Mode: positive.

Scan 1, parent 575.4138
59.0612/0.012;88.1128/0.041;89.0603/0.023 "C4H9O2+";119.0859/0.152 "C9H11+";121.0654/0.016 "C8H9O+";133.0654/0.032 "C9H9O+";133.0862/0.013 "C6H13O3+";531.2754/0.019;557.4072/0.013 "C29H58NaO8+ (loss of H2O)";575.4140/1.000 "precursor"
Assignment: Ion C29H60NaO9+, likely [M+Na]+ of C29H60O9; structure open. Class: Organooxygen compounds. Another ion of the same compound would help confirm this. Estimated probability 0.88. It comes off at 1.9 min.

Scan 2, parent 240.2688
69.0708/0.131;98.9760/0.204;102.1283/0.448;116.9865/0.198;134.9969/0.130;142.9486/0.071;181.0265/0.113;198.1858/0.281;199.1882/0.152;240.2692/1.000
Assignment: Tentative composition C16H34N+. It comes off at 1.9 min.

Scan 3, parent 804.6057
87.0448/0.146 "C4H7O2+";89.0604/1.000 "C4H9O2+";119.0958/0.019;133.0863/0.492 "C6H13O3+";177.1127/0.139 "C8H17O4+";221.1399/0.030;414.2713/0.022;591.3594/0.356;592.3564/0.026;804.6050/0.115 "precursor"
Assignment: Tentative composition C40H86NO14+. Class: Organooxygen compounds. Estimated probability 0.50. It comes off at 1.9 min.
Possible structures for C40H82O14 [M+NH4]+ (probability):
CCCCCCCCCCCCCCOCCOCCOCCOCCOCCOCCOCCOCCOCCOCCOCCOCCOCCO, p=42%
none of these, p=58%

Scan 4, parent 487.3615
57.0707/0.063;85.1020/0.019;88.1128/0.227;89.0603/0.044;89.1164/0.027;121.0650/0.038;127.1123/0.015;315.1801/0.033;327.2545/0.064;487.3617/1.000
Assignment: Composition C25H52NaO7+; not identified further. Another ion of the same compound would help confirm this. It comes off at 2.0 min.

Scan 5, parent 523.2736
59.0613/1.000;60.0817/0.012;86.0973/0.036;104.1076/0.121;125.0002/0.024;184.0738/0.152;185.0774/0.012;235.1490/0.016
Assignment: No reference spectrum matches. No formula scored well. Low-mass fragments fit 104.1076 C5H14NO+, 59.0613 C2H7N2+. It comes off at 1.9 min.

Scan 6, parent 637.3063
57.0708/0.385 "C4H9+";83.0499/0.482 "C5H7O+";147.1171/0.441 "C11H15+";337.0243/0.904 "C11H15O8P2+";393.0866/0.410;469.1176/0.215;525.1819/0.566 "C25H35O8P2+";581.2441/1.000 "C29H43O8P2+ (loss of C4H8)";582.2487/0.190;637.3069/0.923 "precursor"
Assignment: Tentative composition C33H51O8P2+. Estimated probability 0.66. It comes off at 1.8 min.
Possible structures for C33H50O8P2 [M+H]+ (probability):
CC(C)(C)c1ccc(OP2(=O)OCC3(CO2)COP(=O)(Oc2ccc(C(C)(C)C)cc2C(C)(C)C)OC3)c(C(C)(C)C)c1, p=49%
none of these, p=51%

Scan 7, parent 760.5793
87.0447/0.103 "C4H7O2+";89.0604/1.000 "C4H9O2+";131.0704/0.020;133.0863/0.556 "C6H13O3+";177.1123/0.155 "C8H17O4+";221.1391/0.019;265.1650/0.015;547.3333/0.368;548.3351/0.025;760.5789/0.155 "precursor"
Assignment: Ion C38H82NO13+, likely [M+NH4]+ of C38H78O13; structure open. Class: Organooxygen compounds. Estimated probability 0.81. It comes off at 2.0 min.
Possible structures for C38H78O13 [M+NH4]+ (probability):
CCCCCCCCCCCCCCOCCOCCOCCOCCOCCOCCOCCOCCOCCOCCOCCOCCO, p=36%
CCCCCCCCCCCCC(C)OCCOCCOCCOCCOCCOCCOCCOCCOCCOCCOCCOCCO (in silico), p=3%
none of these, p=61%

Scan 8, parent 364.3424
57.0708/0.061 "C4H9+";59.0612/0.099;64.0417/0.069;89.0605/0.388;96.9408/0.076;133.0869/0.113;151.0967/1.000 "C6H15O4+";168.1948/0.072;180.1599/0.082;220.8679/0.067
Assignment: [M+NH4]+ of C20H42O4; a weak lead is 2-[2-(2-tetradecoxyethoxy)ethoxy]ethanol, CCCCCCCCCCCCCCOCCOCCOCCO or something close to it. Estimated probability 0.50. It comes off at 1.8 min.
Possible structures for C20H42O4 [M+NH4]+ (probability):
2-[2-(2-tetradecoxyethoxy)ethoxy]ethanol, CCCCCCCCCCCCCCOCCOCCOCCO, p=48%
2-[2-(2-tetradecan-2-yloxyethoxy)ethoxy]ethanol, CCCCCCCCCCCCC(C)OCCOCCOCCO, p=5%
none of these, p=47%

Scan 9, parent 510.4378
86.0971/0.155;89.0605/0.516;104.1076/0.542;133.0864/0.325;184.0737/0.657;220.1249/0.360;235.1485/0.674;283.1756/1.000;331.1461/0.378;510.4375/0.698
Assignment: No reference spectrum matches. No formula scored well. Low-mass fragments fit 133.0864 C6H13O3+, 104.1076 C5H14NO+, 89.0605 C4H9O2+, 86.0971 C5H12N+. Often a marker: 133.0864 (polyethylene glycol unit), 104.1076 (choline), 89.0605 (polyethylene glycol unit); isomers are possible. It comes off at 1.9 min.

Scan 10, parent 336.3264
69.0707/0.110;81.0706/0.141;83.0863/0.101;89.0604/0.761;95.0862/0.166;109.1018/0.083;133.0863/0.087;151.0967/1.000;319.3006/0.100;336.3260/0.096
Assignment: Tentative composition C22H42NO+. This scan alone may not settle the call. Some main peaks are unassigned, so the spectrum may be mixed. It comes off at 1.8 min.

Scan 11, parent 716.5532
83.0498/0.062 "C5H7O+";87.0448/0.095 "C4H7O2+";89.0604/1.000 "C4H9O2+";133.0863/0.544 "C6H13O3+";177.1124/0.155 "C8H17O4+";181.0263/0.089;503.3074/0.386 "C22H47O12+";670.3322/0.063;671.3380/0.056;716.5544/0.168 "precursor"
Assignment: Ion C36H78NO12+, likely [M+NH4]+ of C36H74O12; structure open. Class: Organooxygen compounds. Estimated probability 0.76. It comes off at 2.0 min.
Possible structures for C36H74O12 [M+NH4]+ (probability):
CCCCCCCCCCCCCCOCCOCCOCCOCCOCCOCCOCCOCCOCCOCCOCCO, p=46%
none of these, p=54%

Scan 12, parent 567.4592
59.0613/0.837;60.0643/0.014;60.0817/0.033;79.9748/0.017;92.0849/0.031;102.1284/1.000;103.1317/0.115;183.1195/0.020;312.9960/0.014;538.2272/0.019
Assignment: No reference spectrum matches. No formula scored well. Low-mass fragments fit 102.1284 C6H16N+, 59.0613 C2H7N2+. It comes off at 1.9 min.

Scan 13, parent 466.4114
59.0613/0.021;89.0605/0.394;133.0864/0.250;151.0965/0.031;177.1121/0.043;195.1239/0.012;239.1494/1.000 "C10H23O6+";240.1528/0.049;421.3510/0.044;466.4116/0.353 "precursor"
Assignment: Ion C25H56NO6+, likely [M+NH4]+ of C25H52O6; structure open. Estimated probability 0.89. It comes off at 2.0 min.
Possible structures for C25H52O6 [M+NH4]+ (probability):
CCCCCCCCCCCCCCCOCCOCCOCCOCCOCCO, p=29%
CCCCCCCCCCCCCC(C)OCCOCCOCCOCCOCCO (in silico), p=6%
none of these, p=65%

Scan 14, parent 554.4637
59.0614/0.062;88.1128/0.681;89.0605/0.631;89.1163/0.136;92.0909/0.048;133.0863/0.414;177.1124/0.112;327.2020/0.901 "C14H31O8+";328.2049/0.067;554.4645/1.000 "precursor"
Assignment: Tentative composition C29H64NO8+. Estimated probability 0.75. It comes off at 1.9 min.

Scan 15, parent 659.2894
59.0613/0.036;89.0604/0.459;92.0907/0.035;133.0864/0.225;177.1133/0.039;459.2821/0.204;460.2833/0.033;585.2573/0.094 "C32H43O6P2+ (loss of CH7NaO2)";641.3197/0.203;659.2884/1.000 "precursor"
Assignment: [M+Na]+ of C33H50O8P2; best candidate, uncertain: CC(C)(C)c1ccc(OP2(=O)OCC3(CO2)COP(=O)(Oc2ccc(C(C)(C)C)cc2C(C)(C)C)OC3)c(C(C)(C)C)c1. Another ion of the same compound would help confirm this. Estimated probability 0.60. It comes off at 1.9 min.

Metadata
Sample origin: Homo sapiens
Method: positive mode (ESI+)
Material: plasma
Extract: chloroform/methanol (2:1)
Data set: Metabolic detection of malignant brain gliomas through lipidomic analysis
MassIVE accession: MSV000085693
